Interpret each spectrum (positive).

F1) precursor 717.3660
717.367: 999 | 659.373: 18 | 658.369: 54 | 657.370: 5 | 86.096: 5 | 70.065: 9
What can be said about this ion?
Low-mass fragments fit 86.096 C5H12N+, 70.065 C4H8N+. Commonly read as 70.065 (proline immonium), though other structures fit. Retention 3.5 min.

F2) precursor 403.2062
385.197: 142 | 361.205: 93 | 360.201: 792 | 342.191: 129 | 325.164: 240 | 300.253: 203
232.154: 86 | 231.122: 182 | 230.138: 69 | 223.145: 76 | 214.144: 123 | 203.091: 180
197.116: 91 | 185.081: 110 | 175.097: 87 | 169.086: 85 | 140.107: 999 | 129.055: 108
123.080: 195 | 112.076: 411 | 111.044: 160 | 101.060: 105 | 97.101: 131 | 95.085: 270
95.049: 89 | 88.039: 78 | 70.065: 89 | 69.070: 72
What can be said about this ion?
Neutral losses: HNCO to 360.201. Formula candidates: C18H31N2O8+ (score 0.65, explains 92%). Top candidate: [M+H]+ of C18H30N2O8. Under C18H31N2O8+: peaks explained: 385.197 C18H29N2O7+, 360.201 C17H30NO7+, 342.191 C17H28NO6+, 325.164 C17H25O6+, 232.154 C11H22NO4+, 231.122 C11H19O5+, 230.138 C11H20NO4+, 223.145 C12H19N2O2+, 214.144 C11H20NO3+, 203.091 C9H15O5+, 197.116 C11H17O3+, 185.081 C9H13O4+, 175.097 C8H15O4+, 169.086 C9H13O3+, 140.107 C8H14NO+, 129.055 C6H9O3+, 123.080 C8H11O+, 112.076 C6H10NO+, 111.044 C6H7O2+, 101.060 C5H9O2+, 97.101 C7H13+, 95.085 C7H11+, 95.049 C6H7O+, 88.039 C3H6NO2+, 70.065 C4H8N+, 69.070 C5H9+. Retention 3.4 min.

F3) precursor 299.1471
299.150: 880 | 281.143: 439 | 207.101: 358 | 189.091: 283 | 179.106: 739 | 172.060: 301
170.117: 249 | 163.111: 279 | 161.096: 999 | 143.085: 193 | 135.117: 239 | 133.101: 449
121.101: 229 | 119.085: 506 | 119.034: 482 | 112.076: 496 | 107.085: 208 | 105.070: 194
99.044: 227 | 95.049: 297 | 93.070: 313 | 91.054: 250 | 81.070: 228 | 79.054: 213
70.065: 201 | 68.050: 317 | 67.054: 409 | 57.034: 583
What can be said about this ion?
Low-mass fragments fit 170.117 C9H16NO2+, 163.111 C11H15O+, 143.085 C11H11+, 135.117 C10H15+, 133.101 C10H13+, 121.101 C9H13+, 119.085 C9H11+, 119.034 C4H7O4+, 112.076 C6H10NO+, 107.085 C8H11+, 105.070 C8H9+, 99.044 C5H7O2+, 95.049 C6H7O+, 93.070 C7H9+, 91.054 C7H7+, 81.070 C6H9+, 79.054 C6H7+, 70.065 C4H8N+, 68.050 C4H6N+, 67.054 C5H7+, 57.034 C3H5O+. Commonly read as 91.054 (benzyl or tropylium), 70.065 (proline immonium), though other structures fit. Retention 3.3 min.

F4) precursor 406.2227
406.222: 999 C22H32NO6+ (precursor) | 389.214: 31 | 388.212: 185 C22H30NO5+ | 370.201: 18 C22H28NO4+ | 347.202: 11 | 334.200: 10 C19H28NO4+
287.149: 8 C14H23O6+ | 273.154: 15 | 230.138: 8 C11H20NO4+ | 215.127: 11 C11H19O4+ | 188.091: 6 | 167.070: 6
149.096: 6 | 139.050: 6 | 123.080: 7 | 121.040: 6 | 112.076: 7 C6H10NO+ | 111.081: 6
109.065: 7 | 99.044: 6 | 95.085: 7 | 95.049: 6 | 93.070: 7 C7H9+ | 89.060: 9
85.065: 6 | 84.081: 7 | 81.070: 7 | 70.065: 11 C4H8N+
Which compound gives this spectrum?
Tentative composition C22H32NO6+. Retention 3.4 min.

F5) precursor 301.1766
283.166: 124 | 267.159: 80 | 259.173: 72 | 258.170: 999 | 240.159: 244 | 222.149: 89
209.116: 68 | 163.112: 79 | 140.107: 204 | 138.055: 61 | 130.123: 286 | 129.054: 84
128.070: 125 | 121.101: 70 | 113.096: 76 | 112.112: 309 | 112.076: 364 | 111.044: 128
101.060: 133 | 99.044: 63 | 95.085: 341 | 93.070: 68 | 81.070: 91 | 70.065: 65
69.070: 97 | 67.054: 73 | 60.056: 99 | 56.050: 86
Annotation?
Neutral losses: H2O to 283.166. Formula candidates: C14H25N2O5+ (score 0.65, explains 93%). Top candidate: [M+H]+ of C14H24N2O5. Under C14H25N2O5+: peaks explained: 283.166 C14H23N2O4+, 258.170 C13H24NO4+, 240.159 C13H22NO3+, 222.149 C13H20NO2+, 163.112 C11H15O+, 140.107 C8H14NO+, 138.055 C7H8NO2+, 130.123 C7H16NO+, 129.054 C6H9O3+, 128.070 C6H10NO2+, 121.101 C9H13+, 113.096 C7H13O+, 112.112 C7H14N+, 112.076 C6H10NO+, 111.044 C6H7O2+, 101.060 C5H9O2+, 99.044 C5H7O2+, 95.085 C7H11+, 93.070 C7H9+, 81.070 C6H9+, 70.065 C4H8N+, 69.070 C5H9+, 67.054 C5H7+, 56.050 C3H6N+. Retention 3.5 min.

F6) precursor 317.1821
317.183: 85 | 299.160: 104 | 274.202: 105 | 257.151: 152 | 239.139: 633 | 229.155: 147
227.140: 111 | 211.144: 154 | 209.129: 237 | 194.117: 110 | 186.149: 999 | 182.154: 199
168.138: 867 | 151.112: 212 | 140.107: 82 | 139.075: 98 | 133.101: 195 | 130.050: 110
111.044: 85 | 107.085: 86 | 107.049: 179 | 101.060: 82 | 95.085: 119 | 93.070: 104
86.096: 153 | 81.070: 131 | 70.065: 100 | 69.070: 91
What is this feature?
Low-mass fragments fit 168.138 C10H18NO+, 151.112 C10H15O+, 140.107 C8H14NO+, 133.101 C10H13+, 130.050 C5H8NO3+, 111.044 C6H7O2+, 107.085 C8H11+, 107.049 C7H7O+, 101.060 C5H9O2+, 95.085 C7H11+, 93.070 C7H9+, 86.096 C5H12N+, 81.070 C6H9+, 70.065 C4H8N+, 69.070 C5H9+. Commonly read as 86.096 (leucine or isoleucine immonium), though other structures fit. Retention 3.5 min.

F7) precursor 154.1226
154.122: 999 C9H16NO+ (precursor) | 137.096: 109 C9H13O+ | 137.060: 38 | 136.112: 52 C9H14N+ | 135.080: 34 | 125.096: 42 C8H13O+
119.085: 89 C9H11+ | 114.091: 30 C6H12NO+ | 112.076: 39 C6H10NO+ | 111.080: 108 C7H11O+ | 109.101: 333 C8H13+ | 109.065: 113 C7H9O+
107.085: 59 C8H11+ | 98.984: 422 | 97.065: 35 C6H9O+ | 95.085: 154 C7H11+ | 95.049: 134 C6H7O+ | 93.070: 159 C7H9+
91.054: 89 C7H7+ | 85.028: 29 | 84.044: 31 C4H6NO+ | 81.070: 83 C6H9+ | 79.054: 43 C6H7+ | 71.049: 42 C4H7O+
69.070: 99 C5H9+ | 67.054: 253 C5H7+ | 56.050: 420 C3H6N+ | 55.055: 45 C4H7+
What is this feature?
Ion formula C9H16NO+; adduct and structure open. Retention 3.5 min.

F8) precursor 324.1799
324.180: 999 C17H26NO5+ (precursor) | 307.166: 107 | 306.171: 39 C17H24NO4+ | 306.132: 32 | 227.126: 26 | 158.081: 78 C7H12NO3+
149.096: 26 C10H13O+ | 145.101: 26 C11H13+ | 133.101: 30 C10H13+ | 125.096: 36 C8H13O+ | 123.080: 42 C8H11O+ | 121.040: 25
119.085: 27 C9H11+ | 113.060: 41 C6H9O2+ | 112.076: 25 C6H10NO+ | 111.080: 29 C7H11O+ | 111.055: 76 | 109.065: 36 C7H9O+
107.085: 44 C8H11+ | 105.070: 25 C8H9+ | 99.044: 34 C5H7O2+ | 97.065: 31 C6H9O+ | 95.086: 33 C7H11+ | 95.049: 41 C6H7O+
93.070: 40 C7H9+ | 85.065: 34 C5H9O+ | 81.070: 37 C6H9+ | 61.040: 26
What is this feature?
Tentative composition C17H26NO5+. Retention 3.4 min.

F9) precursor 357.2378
357.239: 282 C18H33N2O5+ (precursor) | 339.192: 317 | 296.186: 469 C16H26NO4+ | 279.195: 661 C17H27O3+ | 261.185: 622 C17H25O2+ | 254.211: 393 C15H28NO2+
243.174: 289 C17H23O+ | 175.112: 422 C12H15O+ | 157.101: 335 C12H13+ | 147.101: 402 C7H15O3+ | 127.075: 335 C7H11O2+ | 125.096: 274 C8H13O+
123.080: 306 C8H11O+ | 112.076: 384 C6H10NO+ | 111.080: 323 C7H11O+ | 109.065: 338 C7H9O+ | 107.085: 329 C8H11+ | 105.070: 362 C8H9+
103.075: 352 C5H11O2+ | 95.085: 334 C7H11+ | 93.070: 367 C7H9+ | 89.060: 994 | 86.096: 481 C5H12N+ | 81.070: 367 C6H9+
71.049: 281 C4H7O+ | 70.065: 524 C4H8N+ | 59.049: 999 C3H7O+ | 58.065: 322 C3H8N+
Which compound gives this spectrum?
Tentative composition C18H33N2O5+. Retention 3.5 min.

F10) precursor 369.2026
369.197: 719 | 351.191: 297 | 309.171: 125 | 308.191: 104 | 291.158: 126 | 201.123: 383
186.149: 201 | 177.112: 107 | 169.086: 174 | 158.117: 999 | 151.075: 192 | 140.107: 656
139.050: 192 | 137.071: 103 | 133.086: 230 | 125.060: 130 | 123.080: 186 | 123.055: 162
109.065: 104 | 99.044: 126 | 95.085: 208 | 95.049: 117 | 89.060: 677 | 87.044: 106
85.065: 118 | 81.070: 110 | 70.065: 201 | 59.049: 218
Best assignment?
Formula candidates: C18H29N2O6+ (score 0.70, explains 100%). Top candidate: [M+H]+ of C18H28N2O6. Under C18H29N2O6+: peaks explained: 351.191 C18H27N2O5+, 309.171 C17H25O5+, 291.158 C17H23O4+, 201.123 C9H17N2O3+, 186.149 C10H20NO2+, 177.112 C8H17O4+, 169.086 C9H13O3+, 158.117 C8H16NO2+, 151.075 C9H11O2+, 140.107 C8H14NO+, 139.050 C6H7N2O2+, 137.071 C7H9N2O+, 133.086 C6H13O3+, 125.060 C7H9O2+, 123.080 C8H11O+, 123.055 C6H7N2O+, 109.065 C7H9O+, 99.044 C5H7O2+, 95.085 C7H11+, 95.049 C6H7O+, 89.060 C4H9O2+, 87.044 C4H7O2+, 85.065 C5H9O+, 81.070 C6H9+, 70.065 C4H8N+, 59.049 C3H7O+. Retention 3.4 min.

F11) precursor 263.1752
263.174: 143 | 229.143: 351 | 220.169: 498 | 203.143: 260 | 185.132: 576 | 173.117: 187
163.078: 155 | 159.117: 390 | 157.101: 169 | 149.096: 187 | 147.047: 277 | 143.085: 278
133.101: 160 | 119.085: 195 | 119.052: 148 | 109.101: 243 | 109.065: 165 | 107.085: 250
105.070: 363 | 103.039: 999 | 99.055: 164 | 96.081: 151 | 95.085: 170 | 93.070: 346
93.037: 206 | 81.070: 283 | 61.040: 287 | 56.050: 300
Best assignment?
Neutral losses: HNCO to 220.169. Low-mass fragments fit 159.117 C12H15+, 157.101 C12H13+, 149.096 C10H13O+, 143.085 C11H11+, 133.101 C10H13+, 119.085 C9H11+, 109.101 C8H13+, 109.065 C7H9O+, 107.085 C8H11+, 105.070 C8H9+, 99.055 C4H7N2O+, 96.081 C6H10N+, 95.085 C7H11+, 93.070 C7H9+, 81.070 C6H9+, 56.050 C3H6N+. Retention 3.5 min.

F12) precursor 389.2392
371.229: 67 C17H31N4O5+ | 329.207: 133 C16H29N2O5+ | 312.201: 46 | 311.196: 439 C16H27N2O4+ | 286.201: 192 C15H28NO4+ | 285.180: 55 C14H25N2O4+
268.190: 59 C15H26NO3+ | 260.185: 110 C13H26NO4+ | 255.170: 49 C13H23N2O3+ | 242.175: 33 | 238.163: 87 | 237.160: 999 C13H21N2O2+
194.154: 151 C12H20NO+ | 177.127: 33 | 168.138: 106 C10H18NO+
Identity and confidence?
Likely formula C17H32N4O6 ([M+H]+, ion C17H33N4O6+). Retention 3.5 min.

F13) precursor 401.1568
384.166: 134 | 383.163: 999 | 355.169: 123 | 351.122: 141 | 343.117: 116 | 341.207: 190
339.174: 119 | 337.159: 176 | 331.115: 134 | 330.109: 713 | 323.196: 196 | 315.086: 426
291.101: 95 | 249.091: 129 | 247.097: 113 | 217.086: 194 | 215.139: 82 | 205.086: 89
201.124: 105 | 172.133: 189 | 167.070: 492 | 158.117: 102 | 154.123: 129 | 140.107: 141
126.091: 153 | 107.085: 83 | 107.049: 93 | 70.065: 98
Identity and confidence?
Tentative composition C22H25O7+. Retention 3.5 min.

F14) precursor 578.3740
578.373: 41 C25H56NO13+ (precursor) | 561.351: 103 | 221.138: 35 | 177.112: 223 C8H17O4+ | 147.101: 416 C7H15O3+ (*CCOCCOCCOC) | 133.086: 628 C6H13O3+
131.070: 42 C6H11O3+ | 117.091: 45 C6H13O2+ | 103.075: 999 C5H11O2+ (*CCOCCOC) | 89.060: 940 C4H9O2+ | 87.044: 128 C4H7O2+ | 73.065: 45 C4H9O+
70.065: 44 | 59.049: 761 C3H7O+
What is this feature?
Likely COCCOCCOCCOCCOCCOCCOCCOCCOCCOCCOCCOCCO (C25H52O13, [M+NH4]+). Likely class: Organooxygen compounds. Retention 3.5 min.
Candidates for C25H52O13 [M+NH4]+, with the chance of each: COCCOCCOCCOCCOCCOCCOCCOCCOCCOCCOCCOCCO: 72%; none of these: 28%

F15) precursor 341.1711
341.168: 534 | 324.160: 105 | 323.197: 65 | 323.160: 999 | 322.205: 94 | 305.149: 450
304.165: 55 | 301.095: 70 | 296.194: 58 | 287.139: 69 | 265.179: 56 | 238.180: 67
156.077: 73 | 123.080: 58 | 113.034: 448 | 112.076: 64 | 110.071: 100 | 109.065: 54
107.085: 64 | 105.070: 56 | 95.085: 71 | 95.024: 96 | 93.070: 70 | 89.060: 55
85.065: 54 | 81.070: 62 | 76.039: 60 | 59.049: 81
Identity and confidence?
Neutral losses: H2O to 323.160. Formula candidates: C16H25N2O6+ (score 0.78, explains 72%). Top candidate: [M+H]+ of C16H24N2O6. Under C16H25N2O6+: main product ions: 323.160 C16H23N2O5+, 305.149 C16H21N2O4+, 287.139 C16H19N2O3+, 238.180 C14H24NO2+, 123.080 C8H11O+, 113.034 C4H5N2O2+, 112.076 C6H10NO+, 109.065 C7H9O+, 107.085 C8H11+, 105.070 C8H9+, 95.085 C7H11+, 95.024 C4H3N2O+, 93.070 C7H9+, 89.060 C4H9O2+, 85.065 C5H9O+, 81.070 C6H9+, 76.039 C2H6NO2+, 59.049 C3H7O+. Retention 3.3 min.

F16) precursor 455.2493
437.234: 68 | 415.163: 64 | 395.216: 34 | 352.212: 39 | 349.185: 32 | 327.201: 49 C14H31O8+
305.159: 71 C14H25O7+ | 263.080: 34 | 261.133: 153 C12H21O6+ | 245.069: 71 | 217.107: 164 C10H17O5+ | 177.112: 47 C8H17O4+
174.084: 52 | 173.081: 999 C8H13O4+ | 155.070: 472 C8H11O3+ | 137.060: 40 | 133.086: 212 C6H13O3+ | 129.055: 54 C6H9O3+
111.044: 163 C6H7O2+ | 109.065: 37 | 101.060: 60 C5H9O2+ | 89.060: 394 C4H9O2+ | 87.044: 41 C4H7O2+ | 85.065: 51 C5H9O+
84.081: 38 | 83.049: 52 C5H7O+ | 70.065: 58 | 55.055: 32
What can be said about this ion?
[M+H]+ of C20H38O11; a weak lead is O=C(O)CCCCC(=O)OCCOCCOCCOCCOCCOCCOCCO or something close to it. Retention 3.4 min.
Candidates for C20H38O11 [M+H]+, with the chance of each: O=C(O)CCCCC(=O)OCCOCCOCCOCCOCCOCCOCCO: 43%; none of these: 57%

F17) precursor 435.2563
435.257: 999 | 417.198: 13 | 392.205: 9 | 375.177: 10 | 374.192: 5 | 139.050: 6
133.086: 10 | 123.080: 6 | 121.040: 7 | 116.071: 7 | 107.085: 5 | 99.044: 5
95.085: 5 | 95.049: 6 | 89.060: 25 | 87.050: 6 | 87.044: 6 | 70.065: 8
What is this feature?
Low-mass fragments fit 139.050 C6H7N2O2+, 133.086 C6H13O3+, 123.080 C8H11O+, 116.071 C5H10NO2+, 107.085 C8H11+, 99.044 C5H7O2+, 95.085 C7H11+, 95.049 C6H7O+, 89.060 C4H9O2+, 87.044 C4H7O2+, 70.065 C4H8N+. Commonly read as 133.086 (polyethylene glycol unit), 89.060 (polyethylene glycol unit), 70.065 (proline immonium), though other structures fit. Retention 3.4 min.

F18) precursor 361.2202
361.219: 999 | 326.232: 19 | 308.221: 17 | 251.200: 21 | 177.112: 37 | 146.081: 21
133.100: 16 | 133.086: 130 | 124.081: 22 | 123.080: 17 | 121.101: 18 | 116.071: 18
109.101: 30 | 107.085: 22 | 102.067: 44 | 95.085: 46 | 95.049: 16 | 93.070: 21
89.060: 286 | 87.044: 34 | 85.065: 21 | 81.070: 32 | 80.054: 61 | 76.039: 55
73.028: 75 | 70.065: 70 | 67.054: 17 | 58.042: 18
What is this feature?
Low-mass fragments fit 146.081 C6H12NO3+, 133.086 C6H13O3+, 123.080 C8H11O+, 121.101 C9H13+, 116.071 C5H10NO2+, 109.101 C8H13+, 107.085 C8H11+, 95.085 C7H11+, 95.049 C6H7O+, 93.070 C7H9+, 89.060 C4H9O2+, 87.044 C4H7O2+, 85.065 C5H9O+, 81.070 C6H9+, 76.039 C2H6NO2+, 73.028 C3H5O2+, 70.065 C4H8N+, 67.054 C5H7+. Commonly read as 133.086 (polyethylene glycol unit), 89.060 (polyethylene glycol unit), 70.065 (proline immonium), though other structures fit. Retention 3.5 min.

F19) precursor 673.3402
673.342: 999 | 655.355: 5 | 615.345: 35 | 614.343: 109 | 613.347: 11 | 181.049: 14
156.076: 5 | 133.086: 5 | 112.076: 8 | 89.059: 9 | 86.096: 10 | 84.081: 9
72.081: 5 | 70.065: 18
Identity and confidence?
Low-mass fragments fit 112.076 C6H10NO+, 89.059 C4H9O2+, 86.096 C5H12N+, 84.081 C5H10N+, 70.065 C4H8N+. Commonly read as 70.065 (proline immonium), though other structures fit. Retention 3.4 min.

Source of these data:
Source given for the study: built environment
MS platform: Q Exactive
Preparation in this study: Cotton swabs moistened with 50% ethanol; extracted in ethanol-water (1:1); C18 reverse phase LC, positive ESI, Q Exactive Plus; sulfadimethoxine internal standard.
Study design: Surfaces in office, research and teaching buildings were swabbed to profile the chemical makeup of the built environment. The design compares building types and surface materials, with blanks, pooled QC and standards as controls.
Method: C18 positive ESI Q Exactive Plus
Surface location: door_handle_lab
Extract: 50% ethanol
Material: metal surface swab
Setting: research building
Title: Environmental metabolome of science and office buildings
